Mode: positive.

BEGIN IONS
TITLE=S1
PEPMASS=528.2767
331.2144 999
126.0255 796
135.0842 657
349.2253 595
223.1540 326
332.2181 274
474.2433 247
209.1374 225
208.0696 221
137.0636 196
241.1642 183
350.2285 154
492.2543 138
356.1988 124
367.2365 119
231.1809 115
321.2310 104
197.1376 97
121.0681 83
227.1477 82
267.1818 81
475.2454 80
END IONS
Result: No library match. No formula scored well. Precursor loses 2 H2O to 492.2543, 3 H2O to 474.2433. Retention 3.9 min.

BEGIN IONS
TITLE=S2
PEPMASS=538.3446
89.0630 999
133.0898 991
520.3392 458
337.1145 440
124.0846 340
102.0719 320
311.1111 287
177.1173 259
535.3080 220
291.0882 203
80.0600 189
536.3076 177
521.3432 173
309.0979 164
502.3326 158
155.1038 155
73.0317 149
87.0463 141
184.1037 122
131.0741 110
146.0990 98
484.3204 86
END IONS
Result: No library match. No formula scored well. Precursor loses H2O to 520.3392. Fragments with one fitting formula: 87.0463 C4H7O2+. Retention 4.0 min.

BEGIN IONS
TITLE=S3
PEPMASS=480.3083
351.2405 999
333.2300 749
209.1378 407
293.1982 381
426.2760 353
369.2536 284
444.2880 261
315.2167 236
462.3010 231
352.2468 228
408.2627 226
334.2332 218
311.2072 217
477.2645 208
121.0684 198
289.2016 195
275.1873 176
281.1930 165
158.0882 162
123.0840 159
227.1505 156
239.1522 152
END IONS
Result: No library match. No formula scored well. Precursor loses H2O to 462.3010, 2 H2O to 444.2880, 3 H2O to 426.2760. Retention 4.1 min.

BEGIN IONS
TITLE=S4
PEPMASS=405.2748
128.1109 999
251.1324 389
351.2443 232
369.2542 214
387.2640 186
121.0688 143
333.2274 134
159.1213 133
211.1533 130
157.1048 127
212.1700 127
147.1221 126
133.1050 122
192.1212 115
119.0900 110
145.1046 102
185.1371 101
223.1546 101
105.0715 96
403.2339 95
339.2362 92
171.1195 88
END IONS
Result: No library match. No formula scored well. Precursor loses H2O to 387.2640, 2 H2O to 369.2542, 3 H2O to 351.2443. Retention 4.2 min.

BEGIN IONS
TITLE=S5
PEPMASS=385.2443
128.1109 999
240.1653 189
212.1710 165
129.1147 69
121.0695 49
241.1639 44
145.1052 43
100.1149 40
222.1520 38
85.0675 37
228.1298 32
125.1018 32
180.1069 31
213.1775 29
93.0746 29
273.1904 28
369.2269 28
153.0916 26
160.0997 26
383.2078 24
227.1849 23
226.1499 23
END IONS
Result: Ion formula C18H33N4O5+; adduct and structure open. A better scan would help confirm this. Much of the strong signal is not assigned to this ion. Retention 4.2 min.

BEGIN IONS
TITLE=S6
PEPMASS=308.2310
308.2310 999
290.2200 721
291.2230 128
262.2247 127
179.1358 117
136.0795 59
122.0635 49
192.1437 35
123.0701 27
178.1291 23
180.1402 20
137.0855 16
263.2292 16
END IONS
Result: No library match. No formula scored well. Precursor loses H2O to 290.2200, CH2O2 to 262.2247. Retention 4.2 min.

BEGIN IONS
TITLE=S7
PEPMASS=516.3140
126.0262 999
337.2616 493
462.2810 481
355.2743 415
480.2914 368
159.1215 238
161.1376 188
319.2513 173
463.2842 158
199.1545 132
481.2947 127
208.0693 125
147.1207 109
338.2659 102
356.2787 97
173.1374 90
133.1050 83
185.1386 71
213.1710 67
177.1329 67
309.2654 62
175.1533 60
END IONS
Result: Tentative composition C26H47NO7P+. A better scan would help confirm this. Retention 4.3 min.

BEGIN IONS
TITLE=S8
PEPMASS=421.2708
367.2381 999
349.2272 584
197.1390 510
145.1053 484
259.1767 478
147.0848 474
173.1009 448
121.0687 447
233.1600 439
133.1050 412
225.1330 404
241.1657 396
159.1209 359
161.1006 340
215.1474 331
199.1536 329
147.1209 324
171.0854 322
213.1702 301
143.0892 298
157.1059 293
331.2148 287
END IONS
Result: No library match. No formula scored well. Precursor loses 3 H2O to 367.2381. Retention 4.3 min.

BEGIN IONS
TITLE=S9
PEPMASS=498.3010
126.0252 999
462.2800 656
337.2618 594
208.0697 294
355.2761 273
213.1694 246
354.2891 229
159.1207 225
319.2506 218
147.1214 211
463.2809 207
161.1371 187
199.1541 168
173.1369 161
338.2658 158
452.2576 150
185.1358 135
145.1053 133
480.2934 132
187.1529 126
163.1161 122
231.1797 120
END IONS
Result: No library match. Tentative formulas, best first: C25H44N3O5S+ 0.20. Precursor loses H2O to 480.2934, 2 H2O to 462.2800, C2H6O to 452.2576. Retention 4.4 min.

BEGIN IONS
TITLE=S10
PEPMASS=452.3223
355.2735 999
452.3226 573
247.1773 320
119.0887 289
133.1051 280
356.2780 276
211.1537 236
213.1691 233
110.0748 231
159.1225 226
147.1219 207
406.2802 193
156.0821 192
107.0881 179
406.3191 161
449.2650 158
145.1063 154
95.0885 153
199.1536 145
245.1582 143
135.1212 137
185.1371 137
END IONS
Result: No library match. No formula scored well. Precursor loses CH2O2 to 406.3191, C2H6O to 406.2802. Retention 4.5 min.

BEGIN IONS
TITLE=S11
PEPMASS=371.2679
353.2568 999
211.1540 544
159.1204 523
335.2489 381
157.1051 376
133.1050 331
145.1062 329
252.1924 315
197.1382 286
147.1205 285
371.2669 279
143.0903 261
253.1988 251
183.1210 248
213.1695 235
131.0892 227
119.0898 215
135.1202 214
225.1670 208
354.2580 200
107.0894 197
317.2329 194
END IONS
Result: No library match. No formula scored well. Precursor loses H2O to 353.2568, 2 H2O to 335.2489. Retention 4.5 min.

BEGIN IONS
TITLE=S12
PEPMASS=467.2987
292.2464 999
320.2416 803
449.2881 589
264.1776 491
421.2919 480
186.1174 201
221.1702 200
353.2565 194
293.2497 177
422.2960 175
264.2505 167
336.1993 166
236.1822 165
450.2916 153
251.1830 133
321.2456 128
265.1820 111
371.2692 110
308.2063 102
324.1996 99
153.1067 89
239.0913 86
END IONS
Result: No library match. No formula scored well. Precursor loses H2O to 449.2881, CH2O2 to 421.2919. Retention 4.5 min.

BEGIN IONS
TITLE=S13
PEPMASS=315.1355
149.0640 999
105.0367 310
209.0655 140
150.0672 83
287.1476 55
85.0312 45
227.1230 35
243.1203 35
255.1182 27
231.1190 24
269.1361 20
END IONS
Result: Tentative composition C17H19N2O4+. A better scan would help confirm this. Much of the strong signal is not assigned to this ion. Retention 4.6 min.

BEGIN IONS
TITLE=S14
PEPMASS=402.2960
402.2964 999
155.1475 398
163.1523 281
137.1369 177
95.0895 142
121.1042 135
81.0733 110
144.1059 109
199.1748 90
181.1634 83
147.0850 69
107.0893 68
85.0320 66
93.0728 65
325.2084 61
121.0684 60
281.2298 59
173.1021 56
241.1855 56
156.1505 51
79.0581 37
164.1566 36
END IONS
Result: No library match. No formula scored well. Retention 4.6 min.

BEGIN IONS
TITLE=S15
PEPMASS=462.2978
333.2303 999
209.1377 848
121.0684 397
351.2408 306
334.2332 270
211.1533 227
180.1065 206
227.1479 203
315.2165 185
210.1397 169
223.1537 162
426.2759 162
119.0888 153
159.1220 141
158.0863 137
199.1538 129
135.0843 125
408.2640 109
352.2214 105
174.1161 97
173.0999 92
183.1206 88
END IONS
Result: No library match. No formula scored well. Precursor loses 2 H2O to 426.2759, 3 H2O to 408.2640. Retention 4.6 min.

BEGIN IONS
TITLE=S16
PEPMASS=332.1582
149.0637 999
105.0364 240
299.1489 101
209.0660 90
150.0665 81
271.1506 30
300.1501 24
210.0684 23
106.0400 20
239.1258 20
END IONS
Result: Tentative composition C17H22N3O4+. Another ion of the same compound would help confirm this. Much of the strong signal is not assigned to this ion. Retention 4.6 min.

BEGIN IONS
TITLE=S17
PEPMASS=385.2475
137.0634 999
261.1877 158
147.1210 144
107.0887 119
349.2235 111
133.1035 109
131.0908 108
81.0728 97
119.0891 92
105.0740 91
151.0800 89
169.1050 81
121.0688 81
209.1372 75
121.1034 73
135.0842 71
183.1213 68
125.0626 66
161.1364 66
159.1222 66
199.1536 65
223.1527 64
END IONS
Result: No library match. No formula scored well. Fragments with one fitting formula: 121.1034 C9H13+. Retention 4.7 min.

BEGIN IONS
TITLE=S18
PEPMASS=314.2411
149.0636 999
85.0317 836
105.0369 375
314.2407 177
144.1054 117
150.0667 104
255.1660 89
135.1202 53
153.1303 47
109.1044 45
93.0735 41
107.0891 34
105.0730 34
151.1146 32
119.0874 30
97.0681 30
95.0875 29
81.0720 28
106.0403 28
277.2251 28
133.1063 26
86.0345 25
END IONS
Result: Tentative composition C18H33O4+. The selected precursor is its M+1 isotope peak. Retention 4.7 min.

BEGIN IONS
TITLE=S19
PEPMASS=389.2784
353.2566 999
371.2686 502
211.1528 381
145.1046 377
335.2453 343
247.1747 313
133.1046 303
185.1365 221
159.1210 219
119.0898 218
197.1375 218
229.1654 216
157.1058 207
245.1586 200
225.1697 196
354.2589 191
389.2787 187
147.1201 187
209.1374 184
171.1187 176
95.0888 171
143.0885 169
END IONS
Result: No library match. No formula scored well. Precursor loses H2O to 371.2686, 2 H2O to 353.2566, 3 H2O to 335.2453. Retention 4.7 min.

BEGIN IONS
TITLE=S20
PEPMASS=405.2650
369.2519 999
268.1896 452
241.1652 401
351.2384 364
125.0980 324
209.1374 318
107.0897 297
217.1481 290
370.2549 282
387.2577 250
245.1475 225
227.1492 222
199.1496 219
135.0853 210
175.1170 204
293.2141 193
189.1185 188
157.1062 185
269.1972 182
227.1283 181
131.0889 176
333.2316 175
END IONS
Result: Tentative composition C24H37O5+. Much of the strong signal is not assigned to this ion. Retention 4.7 min.

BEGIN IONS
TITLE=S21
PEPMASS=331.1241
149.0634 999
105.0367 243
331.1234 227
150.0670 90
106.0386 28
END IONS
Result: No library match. Tentative formulas, best first: C16H19N4O2S+ 0.43. Retention 4.8 min.

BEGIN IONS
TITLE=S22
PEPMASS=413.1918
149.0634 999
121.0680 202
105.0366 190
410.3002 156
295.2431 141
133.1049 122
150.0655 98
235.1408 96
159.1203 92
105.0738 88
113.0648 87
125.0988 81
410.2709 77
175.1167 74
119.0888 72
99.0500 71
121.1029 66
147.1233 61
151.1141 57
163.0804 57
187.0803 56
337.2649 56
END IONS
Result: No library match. No formula scored well. Fragments with one fitting formula: 121.1029 C9H13+. Retention 4.8 min.

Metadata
Organism: Homo sapiens
Mass spectrometer: maXis
Preparation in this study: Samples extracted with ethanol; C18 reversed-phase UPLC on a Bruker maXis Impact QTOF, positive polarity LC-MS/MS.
Method: C18 RP-UPLC maXis Impact positive mode
Material: feces
Clinical group: healthy late preterm infant
